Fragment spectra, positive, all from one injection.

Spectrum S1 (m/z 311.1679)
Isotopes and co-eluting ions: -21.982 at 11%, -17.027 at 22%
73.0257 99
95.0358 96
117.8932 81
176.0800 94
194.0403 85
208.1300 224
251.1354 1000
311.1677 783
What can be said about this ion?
Ranked ion formulas (unconfirmed): C12H24N4NaO4+ (score 0.17, explains 80%). Retention time: 161 s. CE 35.

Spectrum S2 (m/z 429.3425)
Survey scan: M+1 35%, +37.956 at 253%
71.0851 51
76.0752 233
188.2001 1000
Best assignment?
Ranked ion formulas (unconfirmed): C22H45N4O4+ (score 0.36, explains 76%). Retention time: 161 s. CE 35.

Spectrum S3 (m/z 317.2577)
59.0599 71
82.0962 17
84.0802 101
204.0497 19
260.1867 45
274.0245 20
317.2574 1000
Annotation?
Ion formula probably C20H33N2O+. Retention time: 155 s. CE 35.
Peak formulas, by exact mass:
  317.2574: C20H33N2O+ precursor
  260.1867: C16H24N2O+•
  84.0802: C5H10N+
  59.0599: C2H7N2+

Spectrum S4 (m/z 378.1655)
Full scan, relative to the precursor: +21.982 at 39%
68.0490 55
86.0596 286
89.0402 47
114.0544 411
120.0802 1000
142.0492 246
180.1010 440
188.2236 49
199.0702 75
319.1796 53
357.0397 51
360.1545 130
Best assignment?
Ranked ion formulas (unconfirmed): C18H24N3O6+ (score 0.68, explains 82%). Top candidate: [M+H]+ of C18H23N3O6. If C18H24N3O6+: peaks explained: 360.1545 C18H22N3O5+, 199.0702 C8H11N2O4+, 180.1010 C10H14NO2+, 142.0492 C6H8NO3+, 120.0802 C8H10N+, 114.0544 C5H8NO2+, 86.0596 C4H8NO+, 68.0490 C4H6N+. Mass differences fit H2O to 360.1545. Retention time: 156 s. CE 35.

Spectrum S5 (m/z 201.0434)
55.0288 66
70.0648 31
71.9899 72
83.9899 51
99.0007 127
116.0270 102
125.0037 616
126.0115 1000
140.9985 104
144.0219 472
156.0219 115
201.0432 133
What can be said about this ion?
[M+H]+ of C6H8N4O2S; best candidate, uncertain: 2-(2-amino-1,3-thiazol-4-yl)-2-methoxyiminoacetamide, CON=C(C(N)=O)c1csc(N)n1. Retention time: 155 s. CE 35.
Peak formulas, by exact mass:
  201.0432: C6H9N4O2S+ precursor
  156.0219: C5H6N3OS+ loss of CH3NO
  144.0219: C4H6N3OS+ loss of C2H3NO
  140.9985: C4H3N3OS+•
  126.0115: C4H4N3S+ loss of C2H5NO2
  125.0037: C4H3N3S+•
  116.0270: C3H6N3S+ loss of C3H3NO2
  99.0007: C3H3N2S+
  83.9899: C3H2NS+
  71.9899: C2H2NS+
  55.0288: C2H3N2+
Chance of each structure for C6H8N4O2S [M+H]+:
  51% 2-(2-amino-1,3-thiazol-4-yl)-2-methoxyiminoacetamide, CON=C(C(N)=O)c1csc(N)n1
  49% not listed

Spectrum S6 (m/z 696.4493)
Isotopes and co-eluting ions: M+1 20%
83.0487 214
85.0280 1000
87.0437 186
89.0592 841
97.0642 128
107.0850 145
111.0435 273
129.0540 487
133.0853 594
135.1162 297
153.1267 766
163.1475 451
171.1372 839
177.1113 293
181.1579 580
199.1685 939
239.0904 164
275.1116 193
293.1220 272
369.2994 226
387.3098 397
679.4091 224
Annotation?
Tentatively CCCCCCCCCC(CC(=O)OC(CCCCCCC)CC(=O)O)OC1OC(C)C(O)C(O)C1OC1OC(C)C(O)C(O)C1O or a related isomer (C34H62O13, [M+NH4]+). Class: Fatty Acyls. Retention time: 155 s. CE 35.
Peak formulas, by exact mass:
  387.3098: C22H43O5+
  369.2994: C22H41O4+
  293.1220: C12H21O8+
  275.1116: C12H19O7+
  239.0904: C12H15O5+
  199.1685: C12H23O2+
  181.1579: C12H21O+
  177.1113: C8H17O4+
  171.1372: C10H19O2+
  163.1475: C12H19+
  153.1267: C10H17O+
  135.1162: C10H15+
  133.0853: C6H13O3+
  129.0540: C6H9O3+
  111.0435: C6H7O2+
  107.0850: C8H11+
  97.0642: C6H9O+
  89.0592: C4H9O2+
  87.0437: C4H7O2+
  85.0280: C4H5O2+
  83.0487: C5H7O+
Chance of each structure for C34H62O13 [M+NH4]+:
  7% CCCCCCCCCC(CC(=O)OC(CCCCCCC)CC(=O)O)OC1OC(C)C(O)C(O)C1OC1OC(C)C(O)C(O)C1O
  5% CCCCCCCCCC(CC(=O)O)OC(=O)CC(CCCCCCC)OC1OC(C)C(O)C(O)C1OC1OC(C)C(O)C(O)C1O
  88% not listed

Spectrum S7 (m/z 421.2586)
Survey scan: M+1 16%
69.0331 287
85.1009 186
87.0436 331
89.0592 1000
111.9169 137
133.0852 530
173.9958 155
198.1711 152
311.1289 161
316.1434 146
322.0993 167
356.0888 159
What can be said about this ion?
Unassigned. Retention time: 163 s. CE 35.

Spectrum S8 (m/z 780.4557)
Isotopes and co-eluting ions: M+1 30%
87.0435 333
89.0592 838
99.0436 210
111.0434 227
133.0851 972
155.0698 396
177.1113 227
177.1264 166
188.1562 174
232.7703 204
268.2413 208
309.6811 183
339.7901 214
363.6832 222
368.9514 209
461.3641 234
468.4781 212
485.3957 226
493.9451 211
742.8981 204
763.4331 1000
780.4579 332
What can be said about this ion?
No annotation. Retention time: 162 s. CE 35.

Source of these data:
Sample origin: Homo sapiens
Instrument: Obitrap ID-X Tribrid
Sample: material: tibial bone; time: 2-10 days (fresh, pre-placement); decomposition stage: Fresh; method: HILIC, positive ESI, metabolomics; clinical group: deceased body donor
Project: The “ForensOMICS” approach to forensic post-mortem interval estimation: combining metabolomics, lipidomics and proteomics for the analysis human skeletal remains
